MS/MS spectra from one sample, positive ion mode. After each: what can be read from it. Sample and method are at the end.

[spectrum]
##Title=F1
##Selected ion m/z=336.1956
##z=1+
55.017 [37] 55.054 [32] 67.054 [38] 79.054 [38] 81.070 [64] [C6H9+] 91.054 [135] [C7H7+]
95.085 [32] 115.054 [44] [C9H7+] 130.065 [100] [C9H8N+] 132.080 [108] [C9H10N+] 146.061 [51] 158.061 [32]
172.076 [38] 200.070 [999] [C12H10NO2+ (C10H16 lost)] 214.086 [157] [C13H12NO2+ (C9H14 lost)] 228.101 [44] [C14H14NO2+ (C8H12 lost)]
Assignment: Tentatively CC=CC1Oc2c(-c3ccccc3)c[nH]c(=O)c2C2C(C)CCCC12 or a related isomer (C22H25NO2, [M+H]+). RT 10.7 min.
Chance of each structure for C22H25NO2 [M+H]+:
- 0.24 CC=CC1Oc2c(-c3ccccc3)c[nH]c(=O)c2C2C(C)CCCC12
- 0.13 CC1CCCC2C=CC(C)C3(C(=O)NC=C(c4ccccc4)C3=O)C12
- 0.03 CC=CC1Oc2c(-c3ccccc3)c[nH]c(=O)c2C2CC(C)CCC12
- 0.03 C=C1CC(C)CC2(C)C(C)Oc3c(-c4ccccc4)c[nH]c(=O)c3C12 (in silico)
- 0.57 something else

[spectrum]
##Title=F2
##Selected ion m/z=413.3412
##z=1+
71.085 [54] [C5H11+] 81.069 [48] [C6H9+] 95.085 [52] [C7H11+] 97.100 [108] [C7H13+] 107.048 [46] 109.102 [76] [C8H13+]
121.100 [37] 123.118 [57] 147.117 [133] [C11H15+] 149.132 [68] [C11H17+] 159.115 [135] 161.131 [151]
165.125 [39] 165.165 [40] 169.101 [49] [C13H13+] 199.146 [52] 201.125 [36] 209.136 [37]
217.156 [58] 227.177 [36] 229.195 [44] [C17H25+ (C11H20O2 lost)] 231.173 [38] 243.174 [54] [C17H23O+ (C11H22O lost)] 245.188 [64] [C17H25O+ (C11H20O lost)]
249.222 [62] 251.180 [51] 257.191 [42] [C18H25O+ (C10H20O lost)] 269.190 [67] [C19H25O+ (C9H20O lost)] 269.223 [37] 271.204 [39]
287.201 [54] [C19H27O2+ (C9H18 lost)] 293.226 [56] 311.239 [151] 377.320 [444] [C28H41+ (2 H2O lost)] 395.331 [999] [C28H43O+ (H2O lost)] 413.341 [838] [C28H45O2+ (precursor)]
Assignment: Likely formula C28H44O2 ([M+H]+, ion C28H45O2+). Likely class: Steroids and steroid derivatives. RT 10.7 min.
Chance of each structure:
- 0.46 1alpha-hydroxyvitamin D2, C=C1C(=CC=C2CCCC3(C)C2CCC3C(C)C=CC(C)C(C)C)CC(O)CC1O as [M+H]+
- 0.06 Cerevisterol, CC(C)C(C)C=CC(C)C1CCC2C3=CC(O)C4(O)CC(O)CCC4(C)C3CCC21C as [M+H-H2O]+
- 0.04 C=C1C(=CC=C2CCCC3(C)C2CCC3C(C)CCCC(C)(C)O)CC(O)CC1(C)O as [M+H-H2O]+
- 0.44 something else

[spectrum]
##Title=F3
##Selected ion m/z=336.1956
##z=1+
188.070 [26] 200.070 [830] [C12H10NO2+ (C10H16 lost)] 214.086 [198] [C13H12NO2+ (C9H14 lost)] 228.101 [101] [C14H14NO2+ (C8H12 lost)] 240.101 [28] 242.118 [50] [C15H16NO2+ (C7H10 lost)]
254.118 [74] [C16H16NO2+ (C6H10 lost)] 280.133 [71] [C18H18NO2+ (C4H8 lost)] 336.196 [999] [C22H26NO2+ (precursor)]
Assignment: [M+H]+ of C22H25NO2; best candidate, uncertain: CC=CC1Oc2c(-c3ccccc3)c[nH]c(=O)c2C2C(C)CCCC12. RT 10.8 min.
Chance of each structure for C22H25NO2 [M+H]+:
- 0.59 CC=CC1Oc2c(-c3ccccc3)c[nH]c(=O)c2C2C(C)CCCC12
- 0.03 CC1CCCC2C=CC(C)C3(C(=O)NC=C(c4ccccc4)C3=O)C12
- 0.38 something else

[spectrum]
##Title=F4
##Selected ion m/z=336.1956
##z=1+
67.054 [35] 91.054 [173] [C7H7+] 103.055 [37] 115.054 [48] [C9H7+] 118.064 [34] 130.065 [56] [C9H8N+]
132.080 [85] [C9H10N+] 146.060 [58] [C9H8NO+ (C13H18O lost)] 172.076 [30] 188.071 [32] 200.070 [999] [C12H10NO2+ (C10H16 lost)] 214.086 [135] [C13H12NO2+ (C9H14 lost)]
226.087 [43] [C14H12NO2+ (C8H14 lost)] 228.101 [36]
Assignment: Tentatively CC=CC1Oc2c(-c3ccccc3)c[nH]c(=O)c2C2C(C)CCCC12 or a related isomer (C22H25NO2, [M+H]+). RT 10.8 min.
Chance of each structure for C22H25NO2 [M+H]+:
- 0.24 CC=CC1Oc2c(-c3ccccc3)c[nH]c(=O)c2C2C(C)CCCC12
- 0.13 CC1CCCC2C=CC(C)C3(C(=O)NC=C(c4ccccc4)C3=O)C12
- 0.03 CC=CC1Oc2c(-c3ccccc3)c[nH]c(=O)c2C2CC(C)CCC12
- 0.03 C=C1CC(C)CC2(C)C(C)Oc3c(-c4ccccc4)c[nH]c(=O)c3C12 (in silico)
- 0.57 something else

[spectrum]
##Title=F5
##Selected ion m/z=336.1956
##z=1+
58.065 [25] 182.081 [34] 200.070 [738] [C12H10NO2+ (C10H16 lost)] 214.086 [86] [C13H12NO2+ (C9H14 lost)] 228.102 [89] [C14H14NO2+ (C8H12 lost)] 242.119 [107]
254.118 [94] [C16H16NO2+ (C6H10 lost)] 256.133 [42] [C16H18NO2+ (C6H8 lost)] 268.133 [28] 280.133 [91] [C18H18NO2+ (C4H8 lost)] 336.196 [999] [C22H26NO2+ (precursor)]
Assignment: [M+H]+ of C22H25NO2; best candidate, uncertain: CC=CC1Oc2c(-c3ccccc3)c[nH]c(=O)c2C2C(C)CCCC12. RT 10.8 min.
Chance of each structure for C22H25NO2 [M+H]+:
- 0.58 CC=CC1Oc2c(-c3ccccc3)c[nH]c(=O)c2C2C(C)CCCC12
- 0.03 CC1CCCC2C=CC(C)C3(C(=O)NC=C(c4ccccc4)C3=O)C12
- 0.39 something else

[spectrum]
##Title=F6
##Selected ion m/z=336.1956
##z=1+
57.070 [34] 67.054 [77] [C5H7+] 69.033 [31] 81.070 [53] [C6H9+] 91.053 [85] [C7H7+] 95.085 [82] [C7H11+]
118.065 [88] [C8H8N+] 127.055 [34] 130.064 [87] [C9H8N+] 131.085 [30] 132.081 [120] [C9H10N+] 142.049 [35]
171.044 [35] 196.074 [63] 198.094 [32] 200.071 [999] [C12H10NO2+ (C10H16 lost)] 201.073 [34] 212.071 [35]
214.086 [282] [C13H12NO2+ (C9H14 lost)] 226.087 [79] [C14H12NO2+ (C8H14 lost)] 240.100 [38]
Assignment: Tentatively CC=CC1Oc2c(-c3ccccc3)c[nH]c(=O)c2C2C(C)CCCC12 or a related isomer (C22H25NO2, [M+H]+). RT 10.8 min.
Chance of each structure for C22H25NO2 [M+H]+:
- 0.23 CC=CC1Oc2c(-c3ccccc3)c[nH]c(=O)c2C2C(C)CCCC12
- 0.13 CC1CCCC2C=CC(C)C3(C(=O)NC=C(c4ccccc4)C3=O)C12
- 0.03 CC=CC1Oc2c(-c3ccccc3)c[nH]c(=O)c2C2CC(C)CCC12
- 0.03 C=C1CC(C)CC2(C)C(C)Oc3c(-c4ccccc4)c[nH]c(=O)c3C12 (in silico)
- 0.58 something else

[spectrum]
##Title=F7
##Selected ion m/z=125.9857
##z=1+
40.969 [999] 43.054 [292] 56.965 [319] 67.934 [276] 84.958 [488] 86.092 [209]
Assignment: Likely inorganic or metal-containing ion. RT 10.8 min.

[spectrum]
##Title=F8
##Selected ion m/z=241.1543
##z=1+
54.033 [291] [C3H4N+ (C9H17NO3 lost)] 55.054 [342] [C4H7+ (C8H14N2O3 lost)] 57.070 [130] [C4H9+ (C8H12N2O3 lost)] 68.050 [93] [C4H6N+ (C8H15NO3 lost)] 80.049 [35] 81.045 [999] [C4H5N2+ (C8H16O3 lost)]
82.052 [184] 83.057 [58] 93.057 [140] [C6H7N+•] 95.061 [247] [C5H7N2+ (C7H14O3 lost)] 96.079 [124] 105.001 [143]
109.038 [93] 110.000 [64] 110.047 [206] [C5H6N2O+•] 113.025 [57] 118.053 [62] 118.922 [68]
121.077 [195] 135.055 [208] 136.097 [57] [C5H14NO3+ (C7H7N lost)] 137.070 [228] [C7H9N2O+ (C5H12O2 lost)] 139.050 [85] [C6H7N2O2+ (C6H14O lost)] 162.079 [98]
Assignment: Best ion formula, uncertain: C12H21N2O3+. RT 10.9 min.
Chance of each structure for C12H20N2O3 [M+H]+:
- 0.14 Neohydroxyaspergillic Acid, CC(C)Cc1ncc(C(O)C(C)C)n(O)c1=O
- 0.86 something else

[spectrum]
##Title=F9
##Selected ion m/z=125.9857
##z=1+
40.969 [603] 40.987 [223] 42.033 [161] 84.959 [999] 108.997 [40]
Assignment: Likely inorganic or metal-containing ion. RT 10.9 min.

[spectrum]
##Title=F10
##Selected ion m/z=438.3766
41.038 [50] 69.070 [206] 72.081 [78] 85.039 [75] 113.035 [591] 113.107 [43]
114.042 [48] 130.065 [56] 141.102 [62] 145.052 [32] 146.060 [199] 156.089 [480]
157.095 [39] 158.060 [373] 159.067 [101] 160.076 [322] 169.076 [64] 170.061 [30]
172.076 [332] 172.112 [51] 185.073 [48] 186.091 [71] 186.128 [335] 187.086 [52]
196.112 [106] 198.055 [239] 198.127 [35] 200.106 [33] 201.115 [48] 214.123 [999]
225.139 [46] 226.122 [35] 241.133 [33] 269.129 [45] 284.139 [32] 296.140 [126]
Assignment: Small ions: 172.112 C12H14N+, 130.065 C9H8N+, 113.035 C4H5N2O2+, 85.039 C3H5N2O+, 72.081 C4H10N+, 69.070 C5H9+, 41.038 C3H5+. Formula: undetermined. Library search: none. RT 10.9 min.

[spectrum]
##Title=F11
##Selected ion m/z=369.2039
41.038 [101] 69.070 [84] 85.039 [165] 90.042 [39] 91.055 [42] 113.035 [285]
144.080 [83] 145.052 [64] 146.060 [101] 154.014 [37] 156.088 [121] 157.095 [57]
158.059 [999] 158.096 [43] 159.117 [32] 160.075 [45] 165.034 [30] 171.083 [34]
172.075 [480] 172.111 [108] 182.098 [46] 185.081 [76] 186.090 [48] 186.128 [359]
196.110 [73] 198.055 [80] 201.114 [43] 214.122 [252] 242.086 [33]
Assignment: Small ions: 172.111 C12H14N+, 144.080 C10H10N+, 113.035 C4H5N2O2+, 85.039 C3H5N2O+, 69.070 C5H9+, 41.038 C3H5+. Formula: undetermined. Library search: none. RT 11.0 min.

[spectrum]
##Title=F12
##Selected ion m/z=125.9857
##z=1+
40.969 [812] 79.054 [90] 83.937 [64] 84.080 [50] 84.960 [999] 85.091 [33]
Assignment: Likely inorganic or metal-containing ion. RT 11.0 min.

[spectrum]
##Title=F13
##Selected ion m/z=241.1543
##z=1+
53.997 [144] [C2NO+ (C10H21NO2 lost)] 70.065 [61] [C4H8N+ (C8H13NO3 lost)] 71.048 [193] [C4H7O+ (C8H14N2O2 lost)] 80.049 [289] [C5H6N+ (C7H15NO3 lost)] 82.066 [411] [C5H8N+ (C7H13NO3 lost)] 92.049 [163] [C6H6N+ (C6H15NO3 lost)]
95.060 [143] [C5H7N2+ (C7H14O3 lost)] 95.072 [175] 96.079 [424] 97.065 [320] [C6H9O+ (C6H12N2O2 lost)] 106.062 [112] 108.066 [184] [C3H10NO3+ (C9H11N lost)]
108.082 [382] 109.039 [368] [C5H5N2O+ (C7H16O2 lost)] 110.046 [272] 123.053 [148] 123.089 [252] 125.069 [232]
127.050 [55] [C5H7N2O2+ (C7H14O lost)] 137.069 [141] 137.859 [66] 151.085 [999] [C8H11N2O+ (C4H10O2 lost)] 152.093 [710] [C8H12N2O+•] 153.065 [197] [C7H9N2O2+ (C5H12O lost)]
153.101 [134] 161.106 [268] 165.098 [100] 169.096 [923] [C8H13N2O2+ (C4H8O lost)] 178.107 [179] 181.096 [192] [C9H13N2O2+ (C3H8O lost)]
191.114 [129] 206.141 [881] [C12H18N2O+•] 206.170 [72] 209.124 [220] 223.143 [129] [C12H19N2O2+ (H2O lost)] 241.155 [457] [C12H21N2O3+ (precursor)]
Assignment: Likely formula C12H20N2O3 ([M+H]+, ion C12H21N2O3+). RT 11.0 min.
Chance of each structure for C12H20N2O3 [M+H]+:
- 0.19 CCC(C)(O)c1cnc(CC(C)C)c(=O)n1O
- 0.17 Neohydroxyaspergillic Acid, CC(C)Cc1ncc(C(O)C(C)C)n(O)c1=O
- 0.64 something else

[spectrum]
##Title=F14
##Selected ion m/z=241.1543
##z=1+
42.033 [151] [C2H4N+ (C10H17NO3 lost)] 43.053 [207] [C3H7+ (C9H14N2O3 lost)] 53.036 [39] 55.054 [315] [C4H7+ (C8H14N2O3 lost)] 55.074 [38] 57.056 [63]
67.029 [51] [C3H3N2+ (C9H18O3 lost)] 69.044 [226] 77.038 [98] [C6H5+ (C6H16N2O3 lost)] 81.044 [999] [C4H5N2+ (C8H16O3 lost)] 82.052 [32] 82.064 [117] [C5H8N+ (C7H13NO3 lost)]
82.087 [46] 91.054 [95] [C7H7+ (C5H14N2O3 lost)] 92.048 [195] 93.056 [71] 94.062 [47] 95.072 [146]
96.079 [90] 107.058 [196] 109.037 [62] 109.076 [106] [C6H9N2+ (C6H12O3 lost)] 110.046 [431] 123.054 [55] [C6H7N2O+ (C6H14O2 lost)]
124.063 [176] [C6H8N2O+•] 137.071 [601] [C7H9N2O+ (C5H12O2 lost)] 150.076 [89] 153.066 [100] [C7H9N2O2+ (C5H12O lost)] 205.133 [69] [C12H17N2O+ (2 H2O lost)]
Assignment: Likely formula C12H20N2O3 ([M+H]+, ion C12H21N2O3+). RT 11.0 min.
Chance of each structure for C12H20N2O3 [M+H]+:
- 0.23 CCC(C)(O)c1cnc(CC(C)C)c(=O)n1O
- 0.19 Neohydroxyaspergillic Acid, CC(C)Cc1ncc(C(O)C(C)C)n(O)c1=O
- 0.58 something else

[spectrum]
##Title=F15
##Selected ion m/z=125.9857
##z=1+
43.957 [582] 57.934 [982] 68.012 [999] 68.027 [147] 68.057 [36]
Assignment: Likely inorganic or metal-containing ion. A better scan would help confirm this. RT 11.1 min.

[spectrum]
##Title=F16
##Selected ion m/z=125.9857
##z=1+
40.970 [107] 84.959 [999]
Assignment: Likely inorganic or metal-containing ion. A better scan would help confirm this. RT 11.1 min.

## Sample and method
Source: Aspergillus section Flavi
Instrument: Agilent Quadrupole Time-of-Flight LC/MS
Medium: Czapek yeast agar (CYA)
Time: 7 days
Extract: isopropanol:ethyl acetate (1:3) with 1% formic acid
Material: agar culture plugs
Data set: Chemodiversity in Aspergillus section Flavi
